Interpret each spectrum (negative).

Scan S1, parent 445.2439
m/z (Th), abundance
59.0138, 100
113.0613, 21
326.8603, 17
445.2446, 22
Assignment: Best ion formula, uncertain: C22H37O9-. This scan alone may not settle the call. The spectrum may be mixed. RT 900 s. Energy setting: 30.
Peak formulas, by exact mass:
445.2446 precursor
113.0613 C6H9O2-
59.0138 C2H3O2-

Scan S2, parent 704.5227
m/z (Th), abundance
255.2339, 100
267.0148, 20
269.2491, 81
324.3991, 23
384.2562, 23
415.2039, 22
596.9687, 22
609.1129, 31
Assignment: Tentatively the lipid PE 33:0 (C38H76NO8P, [M-H]-). RT 900 s. Energy setting: 30.
Peak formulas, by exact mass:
269.2491 C17H33O2-
255.2339 C16H31O2-

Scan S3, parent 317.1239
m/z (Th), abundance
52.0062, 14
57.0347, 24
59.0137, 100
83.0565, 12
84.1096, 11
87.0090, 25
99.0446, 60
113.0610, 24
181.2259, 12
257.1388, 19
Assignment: Best ion formula, uncertain: C14H21O8-. The spectrum may be mixed. RT 900 s. Energy setting: 30.
Peak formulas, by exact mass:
113.0610 C6H9O2-
99.0446 C5H7O2-
87.0090 C3H3O3-
59.0137 C2H3O2-
57.0347 C3H5O-

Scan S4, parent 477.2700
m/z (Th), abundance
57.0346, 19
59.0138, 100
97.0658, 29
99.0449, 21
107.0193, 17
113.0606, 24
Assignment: Best ion formula, uncertain: C23H41O10-. This ion alone may not settle the call. The spectrum may be mixed. RT 900 s. Energy setting: 30.
Peak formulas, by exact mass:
113.0606 C6H9O2-
99.0449 C5H7O2-
97.0658 C6H9O-
59.0138 C2H3O2-
57.0346 C3H5O-

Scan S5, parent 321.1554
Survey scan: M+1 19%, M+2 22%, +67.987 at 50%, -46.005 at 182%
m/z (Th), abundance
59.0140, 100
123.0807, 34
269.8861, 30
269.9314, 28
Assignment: Best ion formula, uncertain: C14H25O8-. RT 900 s. Energy setting: 30.
Peak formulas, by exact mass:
123.0807 C8H11O-
59.0140 C2H3O2-

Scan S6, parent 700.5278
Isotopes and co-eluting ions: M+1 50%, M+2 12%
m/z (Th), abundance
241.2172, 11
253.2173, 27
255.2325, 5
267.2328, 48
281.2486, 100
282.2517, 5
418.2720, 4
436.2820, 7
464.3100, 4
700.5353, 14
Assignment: Ion C39H75NO7P-, likely [M-H]- of C39H76NO7P; structure open. Class: Glycerophospholipids. RT 901 s. Energy setting: 30.
Peak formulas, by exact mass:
700.5353 precursor
436.2820 C21H43NO6P-
418.2720 C21H41NO5P-
281.2486 C18H33O2-
267.2328 C17H31O2-
255.2325 C16H31O2-
253.2173 C16H29O2-
241.2172 C15H29O2-

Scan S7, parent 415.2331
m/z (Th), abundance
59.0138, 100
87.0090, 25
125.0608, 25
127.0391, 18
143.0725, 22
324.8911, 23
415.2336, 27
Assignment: Best ion formula, uncertain: C21H35O8-. The spectrum may be mixed. RT 901 s. Energy setting: 30.
Peak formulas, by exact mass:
415.2336 precursor
127.0391 C6H7O3-
125.0608 C7H9O2-
87.0090 C3H3O3-
59.0138 C2H3O2-

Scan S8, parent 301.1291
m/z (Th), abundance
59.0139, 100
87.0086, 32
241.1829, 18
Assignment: Best ion formula, uncertain: C14H21O7-. The spectrum may be mixed. RT 901 s. Energy setting: 30.
Peak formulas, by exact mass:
87.0086 C3H3O3-
59.0139 C2H3O2-

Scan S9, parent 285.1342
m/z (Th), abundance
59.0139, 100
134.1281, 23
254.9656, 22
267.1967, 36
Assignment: Best ion formula, uncertain: C14H21O6-. The spectrum may be mixed. RT 901 s. Energy setting: 30.
Peak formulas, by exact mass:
59.0139 C2H3O2-

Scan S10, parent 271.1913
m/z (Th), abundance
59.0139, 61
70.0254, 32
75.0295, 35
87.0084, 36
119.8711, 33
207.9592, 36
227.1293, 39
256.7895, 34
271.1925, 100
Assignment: Best ion formula, uncertain: C15H27O4-. The spectrum may be mixed. RT 901 s. Energy setting: 30.

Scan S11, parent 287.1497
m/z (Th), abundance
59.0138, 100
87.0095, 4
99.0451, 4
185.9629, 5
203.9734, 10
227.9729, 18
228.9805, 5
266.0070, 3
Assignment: Best ion formula, uncertain: C14H23O6-. The spectrum may be mixed. RT 902 s. Energy setting: 30.
Peak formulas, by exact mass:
87.0095 C3H3O3-
59.0138 C2H3O2-

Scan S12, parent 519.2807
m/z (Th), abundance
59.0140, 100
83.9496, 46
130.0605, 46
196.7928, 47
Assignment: Best ion formula, uncertain: C25H43O11-. This ion alone may not settle the call. Some main peaks are unassigned, so the spectrum may be mixed. The spectrum may be mixed. RT 902 s. Energy setting: 30.

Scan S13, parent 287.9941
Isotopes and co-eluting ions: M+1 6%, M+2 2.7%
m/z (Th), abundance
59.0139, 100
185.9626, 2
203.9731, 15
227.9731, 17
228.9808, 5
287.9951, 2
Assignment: Candidate ion formulas, none certain: C8H8N3O5P2- (100% of fragment height); C6H11NO8PS- (100% of fragment height). If right, neutral C8H9N3O5P2, [M-H]-. Assuming C8H8N3O5P2-: main product ions: 227.9731 C6H4N3O3P2-, 203.9731 C4H4N3O3P2-, 59.0139 C2H3O2-. Neutral losses: C2H4O2 to 227.9731. RT 902 s. Energy setting: 30.

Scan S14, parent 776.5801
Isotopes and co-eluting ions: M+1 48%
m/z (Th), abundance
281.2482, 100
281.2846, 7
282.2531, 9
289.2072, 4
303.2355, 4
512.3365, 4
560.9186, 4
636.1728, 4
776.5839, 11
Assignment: Ion C42H83NO9P-, likely [M-H]- of C42H84NO9P; structure open. Class: Glycerophospholipids. RT 902 s. Energy setting: 30.
Peak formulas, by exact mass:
776.5839 precursor
281.2846 C19H37O-
281.2482 C18H33O2-

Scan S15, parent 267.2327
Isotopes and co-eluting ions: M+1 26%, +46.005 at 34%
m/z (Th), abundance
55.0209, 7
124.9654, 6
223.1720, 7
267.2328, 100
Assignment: Best ion formula, uncertain: C17H31O2-. This ion alone may not settle the call. RT 902 s. Energy setting: 30.

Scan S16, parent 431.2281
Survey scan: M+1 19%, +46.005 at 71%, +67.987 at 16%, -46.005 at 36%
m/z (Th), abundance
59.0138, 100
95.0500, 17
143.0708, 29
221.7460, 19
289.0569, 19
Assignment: Best ion formula, uncertain: C21H35O9-. This scan alone may not settle the call. RT 903 s. Energy setting: 30.
Peak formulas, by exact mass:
289.0569 C11H13O9-
143.0708 C7H11O3-
95.0500 C6H7O-
59.0138 C2H3O2-

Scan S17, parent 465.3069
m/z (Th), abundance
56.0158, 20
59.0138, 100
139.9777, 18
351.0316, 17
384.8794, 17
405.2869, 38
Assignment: Neutral losses: C2H4O2 to 405.2869. The spectrum may be mixed. RT 903 s. Energy setting: 30.

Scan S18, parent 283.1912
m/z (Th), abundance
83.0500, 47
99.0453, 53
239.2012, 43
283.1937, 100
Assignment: Ion C16H27O4-, likely [M-H]- of C16H28O4; structure open. The spectrum may be mixed. RT 903 s. Energy setting: 30.
Peak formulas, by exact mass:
283.1937 precursor
239.2012 C15H27O2- (loss of CO2)
99.0453 C5H7O2-
83.0500 C5H7O-

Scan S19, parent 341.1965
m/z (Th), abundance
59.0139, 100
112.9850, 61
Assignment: Best ion formula, uncertain: C18H29O6-. The spectrum may be mixed. RT 903 s. Energy setting: 30.
Peak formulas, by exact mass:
59.0139 C2H3O2-

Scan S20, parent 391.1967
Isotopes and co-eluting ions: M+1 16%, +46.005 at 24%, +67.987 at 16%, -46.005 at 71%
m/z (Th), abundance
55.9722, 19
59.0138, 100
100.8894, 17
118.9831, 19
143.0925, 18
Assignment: Best ion formula, uncertain: C18H31O9-. RT 903 s. Energy setting: 30.
Peak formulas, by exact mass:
59.0138 C2H3O2-

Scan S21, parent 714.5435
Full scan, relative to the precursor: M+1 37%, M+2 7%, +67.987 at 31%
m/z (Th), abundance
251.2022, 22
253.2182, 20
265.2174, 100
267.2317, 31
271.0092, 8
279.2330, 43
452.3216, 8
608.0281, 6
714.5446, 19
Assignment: Ion C40H77NO7P-, likely [M-H]- of C40H78NO7P; structure open. Class: Glycerophospholipids. RT 904 s. Energy setting: 30.
Peak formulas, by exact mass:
714.5446 precursor
279.2330 C18H31O2-
265.2174 C17H29O2-
253.2182 C16H29O2-
251.2022 C16H27O2-

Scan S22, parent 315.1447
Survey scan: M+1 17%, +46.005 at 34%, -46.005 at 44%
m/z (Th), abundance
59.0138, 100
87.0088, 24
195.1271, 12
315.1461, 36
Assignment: Best ion formula, uncertain: C15H23O7-. This scan alone may not settle the call. RT 904 s. Energy setting: 30.
Peak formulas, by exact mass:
315.1461 precursor
87.0088 C3H3O3-
59.0138 C2H3O2-

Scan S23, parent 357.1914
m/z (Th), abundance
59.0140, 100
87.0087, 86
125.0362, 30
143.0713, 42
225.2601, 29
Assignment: Best ion formula, uncertain: C18H29O7-. The spectrum may be mixed. RT 904 s. Energy setting: 30.
Peak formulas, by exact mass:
143.0713 C7H11O3-
87.0087 C3H3O3-
59.0140 C2H3O2-

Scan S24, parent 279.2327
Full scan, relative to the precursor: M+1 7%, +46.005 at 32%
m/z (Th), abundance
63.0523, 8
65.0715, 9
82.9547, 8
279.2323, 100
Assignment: Best ion formula, uncertain: C18H31O2-. May be an in-source fragment. RT 904 s. Energy setting: 30.

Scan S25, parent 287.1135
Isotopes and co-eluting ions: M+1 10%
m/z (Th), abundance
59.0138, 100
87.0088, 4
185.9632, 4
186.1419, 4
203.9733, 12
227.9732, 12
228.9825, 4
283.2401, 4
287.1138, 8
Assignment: Best ion formula, uncertain: C13H19O7-. RT 904 s. Energy setting: 30.
Peak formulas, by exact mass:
287.1138 precursor
87.0088 C3H3O3-
59.0138 C2H3O2-

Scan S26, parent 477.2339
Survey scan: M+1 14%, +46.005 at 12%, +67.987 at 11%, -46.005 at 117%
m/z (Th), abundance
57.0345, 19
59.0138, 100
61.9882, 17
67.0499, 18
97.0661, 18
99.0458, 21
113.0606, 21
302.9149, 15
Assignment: Best ion formula, uncertain: C22H37O11-. RT 904 s. Energy setting: 30.
Peak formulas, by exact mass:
113.0606 C6H9O2-
99.0458 C5H7O2-
97.0661 C6H9O-
59.0138 C2H3O2-
57.0345 C3H5O-

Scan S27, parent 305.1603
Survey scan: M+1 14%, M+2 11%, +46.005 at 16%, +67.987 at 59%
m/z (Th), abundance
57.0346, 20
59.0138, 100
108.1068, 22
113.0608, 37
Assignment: Best ion formula, uncertain: C14H25O7-. RT 904 s. Energy setting: 30.
Peak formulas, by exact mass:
113.0608 C6H9O2-
59.0138 C2H3O2-
57.0346 C3H5O-

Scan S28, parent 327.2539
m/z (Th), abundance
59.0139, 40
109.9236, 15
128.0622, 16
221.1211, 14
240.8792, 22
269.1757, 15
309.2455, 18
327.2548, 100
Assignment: Best ion formula, uncertain: C19H35O4-. The spectrum may be mixed. RT 905 s. Energy setting: 30.
Peak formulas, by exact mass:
327.2548 precursor
269.1757 C15H25O4- (loss of C4H10)
128.0622 C10H8-•
59.0139 C2H3O2-

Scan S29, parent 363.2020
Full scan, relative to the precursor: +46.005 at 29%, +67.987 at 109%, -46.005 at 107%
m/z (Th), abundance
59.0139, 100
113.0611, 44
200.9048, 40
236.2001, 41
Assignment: Best ion formula, uncertain: C17H31O8-. RT 905 s. Energy setting: 30.
Peak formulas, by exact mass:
113.0611 C6H9O2-
59.0139 C2H3O2-

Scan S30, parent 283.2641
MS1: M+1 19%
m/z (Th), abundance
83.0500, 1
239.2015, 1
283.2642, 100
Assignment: The ion is C18H35O2-. This scan alone may not settle the call. RT 905 s. Energy setting: 30.
Peak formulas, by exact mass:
283.2642 precursor
239.2015 C15H27O2- (loss of C3H8)
83.0500 C5H7O-

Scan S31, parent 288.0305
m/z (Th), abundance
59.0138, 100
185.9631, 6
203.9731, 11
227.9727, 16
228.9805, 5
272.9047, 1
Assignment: Candidate ion formulas, none certain: C11H12Cl2N3O2- (68% of fragment height). The spectrum may be mixed. RT 906 s. Energy setting: 30.

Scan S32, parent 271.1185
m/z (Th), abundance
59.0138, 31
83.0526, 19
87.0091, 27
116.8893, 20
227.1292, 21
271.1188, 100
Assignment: Best ion formula, uncertain: C13H19O6-. The spectrum may be mixed. RT 906 s. Energy setting: 30.
Peak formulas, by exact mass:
271.1188 precursor
227.1292 C12H19O4- (loss of CO2)
87.0091 C3H3O3-
59.0138 C2H3O2-
Chance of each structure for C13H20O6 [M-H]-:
Asperitaconic acid B, C=C(C(=O)O)C(CCCCCCOC(C)=O)C(=O)O (0.26)
CC(=O)OCC=CC(O)CC(O)C=CCOC(C)=O (0.05)
none of these (0.69)

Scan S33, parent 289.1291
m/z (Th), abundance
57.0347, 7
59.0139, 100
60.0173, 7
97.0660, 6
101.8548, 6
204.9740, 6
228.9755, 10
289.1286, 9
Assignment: The ion is C13H21O7-. This scan alone may not settle the call. The spectrum may be mixed. RT 906 s. Energy setting: 30.
Peak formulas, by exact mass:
289.1286 precursor
97.0660 C6H9O-
59.0139 C2H3O2-
57.0347 C3H5O-

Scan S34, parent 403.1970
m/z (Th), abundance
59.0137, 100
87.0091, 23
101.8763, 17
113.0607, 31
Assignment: Best ion formula, uncertain: C19H31O9-. The spectrum may be mixed. RT 906 s. Energy setting: 30.
Peak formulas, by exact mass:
113.0607 C6H9O2-
87.0091 C3H3O3-
59.0137 C2H3O2-

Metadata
Acquired on: Thermo Orbitrap ID-X Tribrid
Sample: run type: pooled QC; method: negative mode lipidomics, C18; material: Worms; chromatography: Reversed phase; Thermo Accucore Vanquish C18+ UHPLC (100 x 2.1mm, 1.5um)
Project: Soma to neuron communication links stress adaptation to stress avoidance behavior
